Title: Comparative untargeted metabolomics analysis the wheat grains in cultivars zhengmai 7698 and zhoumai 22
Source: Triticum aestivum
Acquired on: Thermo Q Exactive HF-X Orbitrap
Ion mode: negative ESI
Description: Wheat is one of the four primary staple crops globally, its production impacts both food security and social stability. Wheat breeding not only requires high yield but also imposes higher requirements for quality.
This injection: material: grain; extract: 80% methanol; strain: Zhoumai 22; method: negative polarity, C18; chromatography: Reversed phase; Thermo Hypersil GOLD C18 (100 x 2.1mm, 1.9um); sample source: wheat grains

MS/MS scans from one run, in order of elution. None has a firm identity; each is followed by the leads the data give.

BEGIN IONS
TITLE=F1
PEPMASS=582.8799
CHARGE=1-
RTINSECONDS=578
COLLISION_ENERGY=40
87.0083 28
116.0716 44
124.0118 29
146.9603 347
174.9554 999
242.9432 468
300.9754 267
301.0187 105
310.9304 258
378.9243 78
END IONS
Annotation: Reads as inorganic or metal-containing ion.

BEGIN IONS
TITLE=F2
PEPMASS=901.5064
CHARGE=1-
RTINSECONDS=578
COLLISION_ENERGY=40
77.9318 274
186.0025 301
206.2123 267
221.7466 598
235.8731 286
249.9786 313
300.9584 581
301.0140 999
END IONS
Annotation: Best ion formula, uncertain: C44H79NaO15P-. Another ion of the same compound would help confirm this.

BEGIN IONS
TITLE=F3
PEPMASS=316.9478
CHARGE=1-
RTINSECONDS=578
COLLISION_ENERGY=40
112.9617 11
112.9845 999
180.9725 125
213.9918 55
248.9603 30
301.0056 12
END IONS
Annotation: Likely salt cluster ion: C5HO6F6Na2-.

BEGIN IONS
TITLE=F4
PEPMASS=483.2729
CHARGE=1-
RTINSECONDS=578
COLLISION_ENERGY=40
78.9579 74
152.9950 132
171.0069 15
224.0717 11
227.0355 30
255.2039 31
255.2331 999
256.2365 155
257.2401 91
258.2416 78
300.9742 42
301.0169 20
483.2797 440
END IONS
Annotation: Best ion formula, uncertain: C22H44O9P-. A better scan would help confirm this.

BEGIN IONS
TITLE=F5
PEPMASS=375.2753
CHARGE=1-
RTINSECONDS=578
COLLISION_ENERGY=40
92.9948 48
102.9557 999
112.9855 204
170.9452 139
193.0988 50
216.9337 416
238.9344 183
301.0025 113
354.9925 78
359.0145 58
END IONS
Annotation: Best ion formula, uncertain: C20H39O6-. A better scan would help confirm this. Some main peaks are unassigned, so the spectrum may be mixed.

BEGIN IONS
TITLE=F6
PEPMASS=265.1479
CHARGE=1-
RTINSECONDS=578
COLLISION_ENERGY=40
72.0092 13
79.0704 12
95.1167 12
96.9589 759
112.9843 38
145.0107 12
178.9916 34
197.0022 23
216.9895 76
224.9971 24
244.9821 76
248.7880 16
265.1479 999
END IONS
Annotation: Ranked ion formulas (unconfirmed): C12H25O4S- (score 0.35, explains 37%). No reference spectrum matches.

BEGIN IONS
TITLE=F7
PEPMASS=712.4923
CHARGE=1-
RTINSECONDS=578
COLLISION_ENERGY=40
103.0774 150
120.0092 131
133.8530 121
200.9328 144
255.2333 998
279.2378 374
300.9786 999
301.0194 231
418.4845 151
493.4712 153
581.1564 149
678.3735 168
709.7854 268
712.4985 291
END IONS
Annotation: Best ion formula, uncertain: C39H71NO8P-.

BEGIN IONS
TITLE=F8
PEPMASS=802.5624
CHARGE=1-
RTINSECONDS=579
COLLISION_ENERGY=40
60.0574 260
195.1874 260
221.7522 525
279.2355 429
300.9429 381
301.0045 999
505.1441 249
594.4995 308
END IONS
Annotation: Ion formula C43H81NO10P-; adduct and structure open. A better scan would help confirm this.

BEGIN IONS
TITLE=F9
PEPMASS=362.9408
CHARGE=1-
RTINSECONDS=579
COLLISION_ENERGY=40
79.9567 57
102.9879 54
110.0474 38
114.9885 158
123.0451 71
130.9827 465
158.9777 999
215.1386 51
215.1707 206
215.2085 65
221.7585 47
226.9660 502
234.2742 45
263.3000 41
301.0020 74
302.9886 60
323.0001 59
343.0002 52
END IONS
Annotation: Reads as inorganic or metal-containing ion.

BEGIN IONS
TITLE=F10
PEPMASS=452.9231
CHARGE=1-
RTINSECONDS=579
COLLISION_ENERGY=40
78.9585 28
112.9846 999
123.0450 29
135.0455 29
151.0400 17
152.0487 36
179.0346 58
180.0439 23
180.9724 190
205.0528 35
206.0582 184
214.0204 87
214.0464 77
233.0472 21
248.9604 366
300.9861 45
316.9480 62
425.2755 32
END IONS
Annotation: Likely salt cluster ion: C7H7O14Na6-.

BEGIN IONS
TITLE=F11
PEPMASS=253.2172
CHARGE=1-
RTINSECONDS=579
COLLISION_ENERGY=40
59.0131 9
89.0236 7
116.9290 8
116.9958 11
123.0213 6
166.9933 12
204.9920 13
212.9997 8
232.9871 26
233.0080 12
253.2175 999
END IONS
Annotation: No confident formula. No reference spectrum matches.

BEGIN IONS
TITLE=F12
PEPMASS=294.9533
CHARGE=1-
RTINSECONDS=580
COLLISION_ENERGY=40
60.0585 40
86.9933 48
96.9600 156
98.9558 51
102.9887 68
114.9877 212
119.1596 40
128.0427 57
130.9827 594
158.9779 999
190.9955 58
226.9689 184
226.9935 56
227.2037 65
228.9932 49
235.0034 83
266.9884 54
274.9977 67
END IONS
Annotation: Reads as inorganic or metal-containing ion.

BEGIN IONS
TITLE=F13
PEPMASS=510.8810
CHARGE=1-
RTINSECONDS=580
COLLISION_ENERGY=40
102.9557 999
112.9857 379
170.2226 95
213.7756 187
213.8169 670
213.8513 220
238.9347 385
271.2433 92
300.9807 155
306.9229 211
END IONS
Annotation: Reads as inorganic or metal-containing ion.

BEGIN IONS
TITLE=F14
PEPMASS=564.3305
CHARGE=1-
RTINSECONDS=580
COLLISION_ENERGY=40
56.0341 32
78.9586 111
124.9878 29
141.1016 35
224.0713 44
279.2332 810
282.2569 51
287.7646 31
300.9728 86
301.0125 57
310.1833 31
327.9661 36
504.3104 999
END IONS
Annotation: Ion formula C27H51NO9P-; adduct and structure open. A better scan would help confirm this.

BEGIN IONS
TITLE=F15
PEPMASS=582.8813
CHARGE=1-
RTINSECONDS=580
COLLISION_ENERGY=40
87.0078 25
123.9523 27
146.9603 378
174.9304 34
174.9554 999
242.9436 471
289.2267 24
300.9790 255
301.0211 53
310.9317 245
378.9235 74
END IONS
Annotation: Reads as inorganic or metal-containing ion.

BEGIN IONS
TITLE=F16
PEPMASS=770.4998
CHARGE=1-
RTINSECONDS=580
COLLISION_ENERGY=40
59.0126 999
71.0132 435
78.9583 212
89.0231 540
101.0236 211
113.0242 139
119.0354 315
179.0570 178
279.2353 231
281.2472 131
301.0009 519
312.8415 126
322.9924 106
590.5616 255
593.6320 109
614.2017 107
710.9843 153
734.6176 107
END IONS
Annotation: No confident formula. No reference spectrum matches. The spectrum may be mixed.

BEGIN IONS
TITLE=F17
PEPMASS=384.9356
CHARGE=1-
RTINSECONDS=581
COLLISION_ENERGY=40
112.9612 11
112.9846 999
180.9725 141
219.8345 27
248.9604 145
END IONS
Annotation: Likely salt cluster ion: C6O6F9Na2-.

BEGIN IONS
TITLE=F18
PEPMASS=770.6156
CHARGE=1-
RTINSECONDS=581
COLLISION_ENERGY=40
58.0053 75
59.0127 999 C2H3O2-
71.0132 348 C3H3O2-
78.9584 113
89.0233 507 C3H5O3-
101.0243 251 C4H5O3-
113.0238 165 C5H5O3-
119.0351 263 C4H7O4-
152.9967 99
179.0577 139 C9H9NO3-•
279.2332 190
280.2392 85
281.2517 173
300.9929 482
368.9177 79
540.9180 115
590.5532 207
656.2144 82
END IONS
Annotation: Likely the lipid HexCer 38:1;O3 (C44H85NO9, [M-H]-).

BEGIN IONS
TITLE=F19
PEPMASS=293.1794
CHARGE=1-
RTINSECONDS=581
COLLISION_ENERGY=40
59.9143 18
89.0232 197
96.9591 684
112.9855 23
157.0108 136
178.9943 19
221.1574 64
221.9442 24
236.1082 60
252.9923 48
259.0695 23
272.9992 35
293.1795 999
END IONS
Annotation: Ranked ion formulas (unconfirmed): C14H29O4S- (score 0.57, explains 52%). Top candidate: [M-H]- of C14H30O4S. Assuming C14H29O4S-: main product ions: 221.1574 C11H25O2S-, 96.9591 HO4S-, 89.0232 C3H5O3-. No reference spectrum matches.

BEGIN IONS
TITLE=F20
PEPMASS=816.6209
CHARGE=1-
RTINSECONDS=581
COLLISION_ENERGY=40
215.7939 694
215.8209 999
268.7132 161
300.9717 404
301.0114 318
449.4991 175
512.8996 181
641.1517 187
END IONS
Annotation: Best ion formula, uncertain: C45H86NO11-. Some main peaks are unassigned, so the spectrum may be mixed.

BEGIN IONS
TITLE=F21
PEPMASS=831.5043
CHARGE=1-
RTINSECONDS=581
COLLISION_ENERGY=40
78.9585 300 O3P-
157.0504 111 C7H9O4-
253.2201 187
279.2376 206
300.9892 999
531.3752 128
710.0079 298
END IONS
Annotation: Ion formula C43H76O13P-; adduct and structure open. Likely class: Glycerophospholipids. A better scan would help confirm this.

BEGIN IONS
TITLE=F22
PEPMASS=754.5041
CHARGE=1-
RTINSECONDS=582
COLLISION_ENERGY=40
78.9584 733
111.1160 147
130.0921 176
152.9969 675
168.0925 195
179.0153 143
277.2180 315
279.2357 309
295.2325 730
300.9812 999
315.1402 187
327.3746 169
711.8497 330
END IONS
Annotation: Best ion formula, uncertain: C41H73NO9P-. A better scan would help confirm this.

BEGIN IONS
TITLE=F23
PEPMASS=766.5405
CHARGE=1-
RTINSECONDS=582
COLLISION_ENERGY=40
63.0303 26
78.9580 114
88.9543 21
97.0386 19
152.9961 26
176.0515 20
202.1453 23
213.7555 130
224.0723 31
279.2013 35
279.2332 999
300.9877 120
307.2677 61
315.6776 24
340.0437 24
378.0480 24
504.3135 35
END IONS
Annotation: Ion formula C43H77NO8P-; adduct and structure open. A better scan would help confirm this.

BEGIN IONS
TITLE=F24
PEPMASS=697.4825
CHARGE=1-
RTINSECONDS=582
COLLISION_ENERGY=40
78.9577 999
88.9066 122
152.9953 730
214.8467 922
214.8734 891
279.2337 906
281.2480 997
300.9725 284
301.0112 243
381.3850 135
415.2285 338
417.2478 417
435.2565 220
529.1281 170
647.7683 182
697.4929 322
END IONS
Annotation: Likely formula C39H71O8P ([M-H]-, ion C39H70O8P-).

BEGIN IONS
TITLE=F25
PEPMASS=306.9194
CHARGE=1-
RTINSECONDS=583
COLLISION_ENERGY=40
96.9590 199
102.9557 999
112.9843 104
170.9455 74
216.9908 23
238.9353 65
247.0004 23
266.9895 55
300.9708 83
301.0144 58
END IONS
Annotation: Reads as inorganic or metal-containing ion.
